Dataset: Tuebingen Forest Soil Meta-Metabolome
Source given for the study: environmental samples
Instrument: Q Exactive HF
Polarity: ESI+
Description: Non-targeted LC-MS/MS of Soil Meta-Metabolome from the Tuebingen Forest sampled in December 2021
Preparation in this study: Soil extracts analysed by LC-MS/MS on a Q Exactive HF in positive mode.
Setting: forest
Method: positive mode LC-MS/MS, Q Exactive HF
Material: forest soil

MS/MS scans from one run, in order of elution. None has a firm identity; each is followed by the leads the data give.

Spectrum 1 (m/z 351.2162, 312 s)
1. mz: 74.0969, rel_int: 100
2. mz: 107.0858, rel_int: 55, id: C8H11+
3. mz: 313.1798, rel_int: 47
4. mz: 333.2057, rel_int: 47, id: C20H29O4+ (H2O lost)
5. mz: 109.1014, rel_int: 39, id: C8H13+
6. mz: 167.1065, rel_int: 37, id: C10H15O2+ (C10H16O3 lost)
7. mz: 287.2000, rel_int: 37, id: C19H27O2+ (CH2O2 + H2O lost)
8. mz: 95.0859, rel_int: 36, id: C7H11+
9. mz: 149.0959, rel_int: 35
10. mz: 337.1784, rel_int: 33
11. mz: 269.1892, rel_int: 32
12. mz: 121.1012, rel_int: 29
13. mz: 161.0960, rel_int: 27, id: C11H13O+ (C9H18O4 lost)
14. mz: 133.1012, rel_int: 26
15. mz: 93.0704, rel_int: 26, id: C7H9+
16. mz: 81.0704, rel_int: 25, id: C6H9+
17. mz: 119.0856, rel_int: 24, id: C9H11+
18. mz: 351.2166, rel_int: 23, id: precursor
Call: C20H31O5+; most likely C20H30O5 as [M+H]+. No structure assigned.

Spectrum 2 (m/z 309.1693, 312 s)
1. mz: 292.1664, rel_int: 100, id: C17H24O4+•
2. mz: 138.0674, rel_int: 86, id: C8H10O2+•
3. mz: 213.1270, rel_int: 23, id: C15H17O+ (C2H8O4 lost)
4. mz: 95.0494, rel_int: 22, id: C6H7O+
5. mz: 293.1706, rel_int: 20
6. mz: 259.1324, rel_int: 19, id: C16H19O3+ (CH6O2 lost)
7. mz: 109.1014, rel_int: 18, id: C8H13+
8. mz: 96.0574, rel_int: 17
9. mz: 74.0969, rel_int: 14
10. mz: 95.0859, rel_int: 10, id: C7H11+
11. mz: 81.0704, rel_int: 10, id: C6H9+
12. mz: 107.0857, rel_int: 10, id: C8H11+
13. mz: 139.0736, rel_int: 10
14. mz: 93.0704, rel_int: 9, id: C7H9+
15. mz: 120.0570, rel_int: 9
16. mz: 123.0443, rel_int: 9, id: C7H7O2+ (C10H18O3 lost)
17. mz: 231.1373, rel_int: 9, id: C15H19O2+ (C2H6O3 lost)
18. mz: 121.1010, rel_int: 7
Call: C17H25O5+; most likely C17H24O5 as [M+H]+. No structure assigned.

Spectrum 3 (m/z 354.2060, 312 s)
1. mz: 354.2058, rel_int: 100, id: precursor
2. mz: 74.0970, rel_int: 28, id: C4H12N+
3. mz: 313.1790, rel_int: 19
4. mz: 337.1790, rel_int: 11
5. mz: 161.0959, rel_int: 9, id: C11H13O+ (C11H15NO2 lost)
6. mz: 137.0595, rel_int: 6, id: C8H9O2+
7. mz: 267.1740, rel_int: 5, id: C19H23O+ (C3H5NO2 lost)
8. mz: 107.0857, rel_int: 5, id: C8H11+
9. mz: 147.0802, rel_int: 5
10. mz: 95.0859, rel_int: 4, id: C7H11+
11. mz: 151.0388, rel_int: 4, id: C8H7O3+
12. mz: 314.1793, rel_int: 4
13. mz: 211.1118, rel_int: 4, id: C15H15O+ (C7H13NO2 lost)
14. mz: 93.0704, rel_int: 3, id: C7H9+
15. mz: 338.1830, rel_int: 3
16. mz: 81.0704, rel_int: 3, id: C6H9+
17. mz: 57.0704, rel_int: 3, id: C4H9+
18. mz: 251.1790, rel_int: 3, id: C19H23+ (C3H5NO3 lost)
Call: Best ion formula, uncertain: C22H28NO3+.

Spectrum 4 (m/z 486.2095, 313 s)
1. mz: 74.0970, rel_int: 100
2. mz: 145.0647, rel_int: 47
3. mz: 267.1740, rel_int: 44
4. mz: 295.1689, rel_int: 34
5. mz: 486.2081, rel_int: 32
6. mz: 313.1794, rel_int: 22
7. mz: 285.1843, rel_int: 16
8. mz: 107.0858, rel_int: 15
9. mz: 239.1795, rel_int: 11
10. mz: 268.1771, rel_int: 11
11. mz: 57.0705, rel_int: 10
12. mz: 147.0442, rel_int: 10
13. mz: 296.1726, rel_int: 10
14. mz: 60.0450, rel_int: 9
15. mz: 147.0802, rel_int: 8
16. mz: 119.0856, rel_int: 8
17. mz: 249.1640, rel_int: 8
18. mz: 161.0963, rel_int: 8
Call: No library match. Formula: undetermined. Fragments with one fitting formula: 145.0647 C10H9O+, 119.0856 C9H11+, 107.0858 C8H11+, 74.0970 C4H12N+.

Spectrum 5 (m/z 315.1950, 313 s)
1. mz: 315.1949, rel_int: 100, id: precursor
2. mz: 269.1893, rel_int: 72
3. mz: 74.0969, rel_int: 58
4. mz: 109.1013, rel_int: 53, id: C8H13+
5. mz: 147.0802, rel_int: 49
6. mz: 187.1115, rel_int: 45, id: C13H15O+ (C7H12O2 lost)
7. mz: 159.1168, rel_int: 43
8. mz: 95.0858, rel_int: 42, id: C7H11+
9. mz: 271.1684, rel_int: 40
10. mz: 213.1275, rel_int: 37, id: C15H17O+ (C5H10O2 lost)
11. mz: 145.1010, rel_int: 36
12. mz: 107.0858, rel_int: 35, id: C8H11+
13. mz: 149.0960, rel_int: 35
14. mz: 93.0703, rel_int: 33, id: C7H9+
15. mz: 227.1425, rel_int: 33, id: C16H19O+ (C4H8O2 lost)
16. mz: 121.1013, rel_int: 32
17. mz: 163.0753, rel_int: 32, id: C10H11O2+ (C10H16O lost)
18. mz: 119.0856, rel_int: 32, id: C9H11+ (C11H16O3 lost)
Call: Ion formula C20H27O3+; adduct and structure open.

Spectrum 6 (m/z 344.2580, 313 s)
1. mz: 285.2203, rel_int: 100
2. mz: 171.1166, rel_int: 93
3. mz: 131.0855, rel_int: 77
4. mz: 344.2582, rel_int: 73, id: precursor
5. mz: 123.1169, rel_int: 65
6. mz: 157.1011, rel_int: 65
7. mz: 185.1325, rel_int: 49, id: C14H17+ (C8H17NO2 lost)
8. mz: 109.1014, rel_int: 47, id: C8H13+
9. mz: 267.2106, rel_int: 41, id: C20H27+ (C2H7NO2 lost)
10. mz: 81.0704, rel_int: 39, id: C6H9+
11. mz: 95.0859, rel_int: 39, id: C7H11+
12. mz: 145.1010, rel_int: 38
13. mz: 121.1012, rel_int: 35
14. mz: 133.1011, rel_int: 34
15. mz: 147.1167, rel_int: 33
16. mz: 143.0855, rel_int: 29, id: C11H11+
17. mz: 286.2233, rel_int: 29
18. mz: 107.0858, rel_int: 29, id: C8H11+
Call: Ion formula C22H34NO2+; adduct and structure open.

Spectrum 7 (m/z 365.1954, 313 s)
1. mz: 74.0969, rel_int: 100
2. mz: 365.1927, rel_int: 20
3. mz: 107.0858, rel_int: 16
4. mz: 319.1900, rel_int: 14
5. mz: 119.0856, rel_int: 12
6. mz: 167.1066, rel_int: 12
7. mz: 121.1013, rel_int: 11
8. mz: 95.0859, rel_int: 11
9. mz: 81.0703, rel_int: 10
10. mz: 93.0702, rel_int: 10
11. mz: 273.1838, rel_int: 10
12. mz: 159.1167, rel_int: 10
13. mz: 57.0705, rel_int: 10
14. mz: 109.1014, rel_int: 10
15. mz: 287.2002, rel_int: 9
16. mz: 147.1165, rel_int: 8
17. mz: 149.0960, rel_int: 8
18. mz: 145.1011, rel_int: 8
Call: C20H29O6+; most likely C20H28O6 as [M+H]+. No structure assigned.

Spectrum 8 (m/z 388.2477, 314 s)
1. mz: 74.0970, rel_int: 100, id: C4H12N+
2. mz: 269.1897, rel_int: 83, id: C19H25O+ (C4H9NO3 lost)
3. mz: 251.1792, rel_int: 57, id: C19H23+ (C4H11NO4 lost)
4. mz: 388.2487, rel_int: 56, id: precursor
5. mz: 329.2111, rel_int: 54, id: C21H29O3+ (C2H5NO lost)
6. mz: 147.0802, rel_int: 47
7. mz: 107.0857, rel_int: 32, id: C8H11+
8. mz: 121.1012, rel_int: 29
9. mz: 315.1941, rel_int: 29
10. mz: 145.1009, rel_int: 25
11. mz: 187.1118, rel_int: 22, id: C13H15O+
12. mz: 163.0750, rel_int: 22, id: C10H11O2+
13. mz: 253.1948, rel_int: 22, id: C19H25+ (C4H9NO4 lost)
14. mz: 119.0855, rel_int: 21, id: C9H11+
15. mz: 270.1927, rel_int: 20
16. mz: 205.1221, rel_int: 20, id: C13H17O2+ (C10H17NO2 lost)
17. mz: 133.1014, rel_int: 19
18. mz: 330.2117, rel_int: 19
Call: Best ion formula, uncertain: C23H34NO4+.

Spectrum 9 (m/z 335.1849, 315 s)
1. mz: 74.0970, rel_int: 100
2. mz: 107.0857, rel_int: 95, id: C8H11+
3. mz: 121.1013, rel_int: 86
4. mz: 81.0703, rel_int: 83, id: C6H9+
5. mz: 95.0859, rel_int: 81, id: C7H11+
6. mz: 93.0703, rel_int: 67, id: C7H9+
7. mz: 109.1014, rel_int: 56, id: C8H13+
8. mz: 133.1014, rel_int: 54
9. mz: 123.0805, rel_int: 53, id: C8H11O+
10. mz: 85.0653, rel_int: 53, id: C5H9O+
11. mz: 145.1009, rel_int: 53
12. mz: 119.0857, rel_int: 53, id: C9H11+
13. mz: 149.0960, rel_int: 47
14. mz: 147.1168, rel_int: 44
15. mz: 105.0703, rel_int: 43, id: C8H9+
16. mz: 95.0494, rel_int: 43, id: C6H7O+
17. mz: 173.1319, rel_int: 42
18. mz: 159.1167, rel_int: 42
Call: Ion formula C19H27O5+; adduct and structure open.

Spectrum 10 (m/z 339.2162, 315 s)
1. mz: 74.0970, rel_int: 100
2. mz: 137.0596, rel_int: 27, id: C8H9O2+
3. mz: 283.2050, rel_int: 26
4. mz: 257.1899, rel_int: 25, id: C18H25O+ (CH6O4 lost)
5. mz: 161.0959, rel_int: 23, id: C11H13O+ (C8H18O4 lost)
6. mz: 145.1013, rel_int: 19
7. mz: 301.2150, rel_int: 18
8. mz: 95.0859, rel_int: 17, id: C7H11+
9. mz: 81.0703, rel_int: 16, id: C6H9+
10. mz: 325.2149, rel_int: 15
11. mz: 147.0804, rel_int: 13
12. mz: 107.0857, rel_int: 13, id: C8H11+
13. mz: 121.1013, rel_int: 12
14. mz: 57.0706, rel_int: 12, id: C4H9+
15. mz: 299.1995, rel_int: 11
16. mz: 149.0965, rel_int: 11
17. mz: 173.1327, rel_int: 10
18. mz: 127.0755, rel_int: 10, id: C7H11O2+
Call: C19H31O5+; most likely C19H30O5 as [M+H]+. No structure assigned.

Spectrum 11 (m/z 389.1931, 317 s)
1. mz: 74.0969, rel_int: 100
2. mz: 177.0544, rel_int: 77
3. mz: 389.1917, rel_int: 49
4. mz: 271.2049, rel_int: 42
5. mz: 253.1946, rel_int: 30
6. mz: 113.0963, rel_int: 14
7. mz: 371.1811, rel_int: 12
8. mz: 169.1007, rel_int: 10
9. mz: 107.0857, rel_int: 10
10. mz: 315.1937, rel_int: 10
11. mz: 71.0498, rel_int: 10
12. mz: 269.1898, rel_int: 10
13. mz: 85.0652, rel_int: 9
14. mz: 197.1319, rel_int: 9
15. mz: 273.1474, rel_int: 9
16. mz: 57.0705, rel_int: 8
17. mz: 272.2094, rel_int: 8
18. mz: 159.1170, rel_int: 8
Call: C20H30NaO6+; most likely C20H30O6 as [M+Na]+. No structure assigned.

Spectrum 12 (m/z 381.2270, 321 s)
1. mz: 74.0970, rel_int: 100
2. mz: 303.1951, rel_int: 40, id: C19H27O3+ (C2H6O3 lost)
3. mz: 285.1846, rel_int: 34, id: C19H25O2+ (C2H8O4 lost)
4. mz: 345.2059, rel_int: 20, id: C21H29O4+ (2 H2O lost)
5. mz: 267.1743, rel_int: 19, id: C19H23O+ (C2H10O5 lost)
6. mz: 107.0858, rel_int: 14, id: C8H11+
7. mz: 245.1531, rel_int: 13, id: C16H21O2+ (C5H12O4 lost)
8. mz: 381.2251, rel_int: 11, id: precursor
9. mz: 243.1734, rel_int: 10
10. mz: 135.0806, rel_int: 10, id: C9H11O+
11. mz: 95.0859, rel_int: 10, id: C7H11+
12. mz: 227.1429, rel_int: 10
13. mz: 81.0703, rel_int: 9, id: C6H9+
14. mz: 304.1980, rel_int: 9
15. mz: 257.1888, rel_int: 8
16. mz: 57.0705, rel_int: 8, id: C4H9+
17. mz: 109.1016, rel_int: 8, id: C8H13+
18. mz: 363.2187, rel_int: 8
Call: C21H33O6+; most likely C21H32O6 as [M+H]+. No structure assigned.

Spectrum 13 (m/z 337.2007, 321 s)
1. mz: 74.0970, rel_int: 100
2. mz: 107.0859, rel_int: 39, id: C8H11+
3. mz: 137.0963, rel_int: 34, id: C9H13O+
4. mz: 95.0858, rel_int: 33, id: C7H11+
5. mz: 109.1014, rel_int: 32, id: C8H13+
6. mz: 81.0704, rel_int: 30, id: C6H9+
7. mz: 273.1844, rel_int: 29, id: C18H25O2+ (CH2O2 + H2O lost)
8. mz: 175.1117, rel_int: 28, id: C12H15O+ (C7H14O4 lost)
9. mz: 121.1013, rel_int: 25
10. mz: 233.1167, rel_int: 25, id: C14H17O3+ (C5H12O2 lost)
11. mz: 159.1165, rel_int: 24
12. mz: 157.1013, rel_int: 23
13. mz: 119.0856, rel_int: 22, id: C9H11+
14. mz: 133.1012, rel_int: 22
15. mz: 147.1168, rel_int: 21
16. mz: 93.0703, rel_int: 21, id: C7H9+
17. mz: 187.1116, rel_int: 21, id: C13H15O+ (C6H14O4 lost)
18. mz: 319.1909, rel_int: 18, id: C19H27O4+ (H2O lost)
Call: C19H29O5+; most likely C19H28O5 as [M+H]+. No structure assigned.

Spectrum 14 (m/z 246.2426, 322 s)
1. mz: 246.2427, rel_int: 100, id: precursor
2. mz: 123.0442, rel_int: 54
3. mz: 109.1014, rel_int: 28, id: C8H13+ (C6H19NO2 lost)
4. mz: 88.0762, rel_int: 16
5. mz: 106.0865, rel_int: 11
6. mz: 201.1632, rel_int: 10
7. mz: 229.1585, rel_int: 10
8. mz: 228.2317, rel_int: 9, id: C14H30NO+ (H2O lost)
9. mz: 145.1012, rel_int: 7
10. mz: 70.0658, rel_int: 7
11. mz: 81.0704, rel_int: 7, id: C6H9+ (C8H23NO2 lost)
12. mz: 95.0860, rel_int: 6, id: C7H11+ (C7H21NO2 lost)
13. mz: 173.0964, rel_int: 6
14. mz: 57.0706, rel_int: 6, id: C4H9+ (C10H23NO2 lost)
15. mz: 67.0548, rel_int: 6, id: C5H7+ (C9H25NO2 lost)
16. mz: 93.0702, rel_int: 5, id: C7H9+ (C7H23NO2 lost)
17. mz: 95.0495, rel_int: 5
18. mz: 159.1168, rel_int: 5
Call: Ion formula C14H32NO2+; adduct and structure open.

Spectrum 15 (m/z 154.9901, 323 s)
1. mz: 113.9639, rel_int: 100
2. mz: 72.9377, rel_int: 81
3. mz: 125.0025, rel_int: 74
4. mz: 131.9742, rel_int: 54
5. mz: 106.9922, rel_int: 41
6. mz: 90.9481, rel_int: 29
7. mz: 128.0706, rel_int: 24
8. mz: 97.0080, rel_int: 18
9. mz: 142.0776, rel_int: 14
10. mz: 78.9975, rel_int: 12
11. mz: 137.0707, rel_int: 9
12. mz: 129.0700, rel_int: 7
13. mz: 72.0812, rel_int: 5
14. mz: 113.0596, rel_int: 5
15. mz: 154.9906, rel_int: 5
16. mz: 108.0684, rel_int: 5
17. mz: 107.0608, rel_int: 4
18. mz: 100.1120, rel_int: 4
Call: Likely iron adduct ion: FeC4H7N2O+.
